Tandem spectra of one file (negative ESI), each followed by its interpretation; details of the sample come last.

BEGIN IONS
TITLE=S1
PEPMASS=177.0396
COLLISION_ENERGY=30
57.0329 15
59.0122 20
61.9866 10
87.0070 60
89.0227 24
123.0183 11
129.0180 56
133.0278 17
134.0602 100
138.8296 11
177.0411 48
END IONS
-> Composition C6H9O6-; not identified further. Confidence 1.00. Elutes at 8.7 min.
Annotated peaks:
129.0180 C5H5O4-
89.0227 C3H5O3-
87.0070 C3H3O3-
59.0122 C2H3O2-
57.0329 C3H5O-

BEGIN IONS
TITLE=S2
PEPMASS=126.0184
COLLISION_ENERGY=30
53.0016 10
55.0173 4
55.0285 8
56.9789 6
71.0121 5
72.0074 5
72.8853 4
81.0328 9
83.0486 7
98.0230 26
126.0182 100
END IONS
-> Ion C5H4NO3-, likely [M-H]- of C5H5NO3; structure open. Confidence 0.76. The spectrum may be mixed. Elutes at 8.6 min.
Annotated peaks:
126.0182 C5H4NO3- precursor
98.0230 C4H4NO2-
72.0074 C2H2NO2-
71.0121 C3H3O2-
55.0173 C3H3O-
53.0016 C3HO-

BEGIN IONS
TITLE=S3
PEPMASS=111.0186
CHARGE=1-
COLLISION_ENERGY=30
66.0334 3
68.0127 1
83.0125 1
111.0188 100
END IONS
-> Ion formula probably C4H3N2O2-. Elutes at 8.6 min.

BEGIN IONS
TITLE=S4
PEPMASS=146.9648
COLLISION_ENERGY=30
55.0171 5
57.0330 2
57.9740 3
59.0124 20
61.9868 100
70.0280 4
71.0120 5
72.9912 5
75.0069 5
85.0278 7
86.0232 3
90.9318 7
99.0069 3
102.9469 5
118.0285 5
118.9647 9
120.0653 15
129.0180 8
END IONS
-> No formula scored well. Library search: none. The spectrum may be mixed. Elutes at 8.6 min.

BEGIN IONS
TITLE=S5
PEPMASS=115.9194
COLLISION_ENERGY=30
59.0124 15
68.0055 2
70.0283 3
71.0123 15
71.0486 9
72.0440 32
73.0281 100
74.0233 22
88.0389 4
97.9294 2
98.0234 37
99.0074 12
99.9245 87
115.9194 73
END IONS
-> No formula scored well. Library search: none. The spectrum may be mixed. Elutes at 8.6 min.

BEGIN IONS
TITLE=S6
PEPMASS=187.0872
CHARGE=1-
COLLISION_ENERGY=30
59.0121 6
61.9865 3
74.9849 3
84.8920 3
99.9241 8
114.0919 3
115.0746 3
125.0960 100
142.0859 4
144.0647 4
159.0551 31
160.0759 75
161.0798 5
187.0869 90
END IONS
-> Ion formula probably C11H11N2O-. Confidence 0.50. The spectrum may be mixed. Elutes at 8.6 min.
Annotated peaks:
187.0869 C11H11N2O- precursor
160.0759 C10H10NO-
159.0551 C9H7N2O-

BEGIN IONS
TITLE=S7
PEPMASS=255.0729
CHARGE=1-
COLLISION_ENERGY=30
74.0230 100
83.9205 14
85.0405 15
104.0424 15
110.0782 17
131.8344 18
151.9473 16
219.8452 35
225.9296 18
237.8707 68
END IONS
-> Small ions: 85.0405 C3H5N2O-, 74.0230 C2H4NO2-. No formula scored well. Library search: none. Elutes at 8.6 min.

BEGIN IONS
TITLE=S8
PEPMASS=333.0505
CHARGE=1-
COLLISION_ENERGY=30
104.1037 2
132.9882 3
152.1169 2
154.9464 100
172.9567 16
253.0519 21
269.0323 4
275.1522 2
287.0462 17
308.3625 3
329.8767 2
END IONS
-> Likely inorganic or metal-containing ion. Confidence 0.80. Elutes at 8.6 min.

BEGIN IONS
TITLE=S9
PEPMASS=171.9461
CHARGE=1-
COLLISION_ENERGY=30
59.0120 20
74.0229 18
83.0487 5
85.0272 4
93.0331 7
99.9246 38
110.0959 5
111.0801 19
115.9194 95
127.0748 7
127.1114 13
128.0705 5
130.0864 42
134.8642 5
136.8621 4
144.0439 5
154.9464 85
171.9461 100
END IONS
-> No formula scored well. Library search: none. Elutes at 8.7 min.

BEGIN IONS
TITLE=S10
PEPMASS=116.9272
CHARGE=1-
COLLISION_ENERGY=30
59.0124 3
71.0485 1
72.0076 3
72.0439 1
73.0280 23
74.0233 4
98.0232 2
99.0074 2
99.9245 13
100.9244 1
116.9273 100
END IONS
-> No formula scored well. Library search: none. Elutes at 8.7 min.

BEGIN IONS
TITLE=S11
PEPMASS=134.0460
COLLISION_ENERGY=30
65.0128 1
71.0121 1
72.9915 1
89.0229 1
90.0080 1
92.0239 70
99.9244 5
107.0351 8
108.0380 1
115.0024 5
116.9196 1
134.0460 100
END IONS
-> Ion formula probably C5H4N5-. This scan alone may not settle the call. Confidence 0.89. Elutes at 8.7 min.
Annotated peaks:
134.0460 C5H4N5- precursor
107.0351 C4H3N4-
92.0239 C4H2N3-

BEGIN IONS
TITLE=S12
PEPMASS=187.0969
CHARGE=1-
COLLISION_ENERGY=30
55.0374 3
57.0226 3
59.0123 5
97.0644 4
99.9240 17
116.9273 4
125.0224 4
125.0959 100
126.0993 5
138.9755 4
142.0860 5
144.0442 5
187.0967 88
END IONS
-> [M-H]- of C9H16O4; best candidate, uncertain: Azelaic acid, O=C(O)CCCCCCCC(=O)O. Class: Fatty Acyls. Confidence 0.53. Elutes at 8.7 min.
Candidates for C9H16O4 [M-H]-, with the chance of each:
Azelaic acid, O=C(O)CCCCCCCC(=O)O (0.53)
3-ethylheptanedioic acid, CCC(CCCC(=O)O)CC(=O)O (0.06)
3,4-dimethylheptanedioic acid, CC(CCC(=O)O)C(C)CC(=O)O (0.05)
not listed (0.36)
Annotated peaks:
187.0967 C9H15O4- precursor
125.0959 C8H13O-
125.0224 C6H5O3-
59.0123 C2H3O2-

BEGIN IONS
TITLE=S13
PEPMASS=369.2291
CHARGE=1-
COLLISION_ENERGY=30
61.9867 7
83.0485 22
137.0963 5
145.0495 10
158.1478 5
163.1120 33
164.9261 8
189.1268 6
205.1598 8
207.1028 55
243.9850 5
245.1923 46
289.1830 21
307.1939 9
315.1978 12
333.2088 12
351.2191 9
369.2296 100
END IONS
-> Mass differences fit 3 H2O to 315.1978. Small ions: 163.1120 C11H15O-. Formula candidates: C17H37O6S- (78% of fragment height). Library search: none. Elutes at 8.6 min.

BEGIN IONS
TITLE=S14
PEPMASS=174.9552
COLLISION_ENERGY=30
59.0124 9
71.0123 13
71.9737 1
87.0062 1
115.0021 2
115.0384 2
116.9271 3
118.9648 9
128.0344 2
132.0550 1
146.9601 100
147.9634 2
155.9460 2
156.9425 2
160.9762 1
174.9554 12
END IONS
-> Likely inorganic or metal-containing ion. Confidence 0.80. Elutes at 8.7 min.

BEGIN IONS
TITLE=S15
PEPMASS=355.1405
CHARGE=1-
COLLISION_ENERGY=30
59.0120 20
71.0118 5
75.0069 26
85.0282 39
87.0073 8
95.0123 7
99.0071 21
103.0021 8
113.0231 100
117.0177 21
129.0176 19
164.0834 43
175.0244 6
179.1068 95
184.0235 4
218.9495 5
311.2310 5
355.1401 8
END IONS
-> Mass differences fit C6H8O6 to 179.1068. Small ions: 113.0231 C5H5O3-, 103.0021 C3H3O4-, 87.0073 C3H3O3-, 75.0069 C2H3O3-, 59.0120 C2H3O2-. Formula candidates: C18H19N4O4- (92% of fragment height); C17H23O8- (86% of fragment height). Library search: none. Elutes at 8.6 min.

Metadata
Sample origin: Mus musculus
Instrument: Thermo Q Exactive Orbitrap
Study design: Mice underwent unilateral renal ischemia-reperfusion (UIR) or sham surgery, then received FG4592 or vehicle daily for 18 days. Kidney metabolomes at day 21 were compared to study the AKI to CKD transition and the effect of FG4592.
Method: negative mode
Material: kidney
Strain: C57BL/6
Treatment: unilateral ischemia-reperfusion (UIR)
Time: day 21 after surgery
Study: The metabolomic resetting effect of FG4592 in AKI to CKD transition-day 21
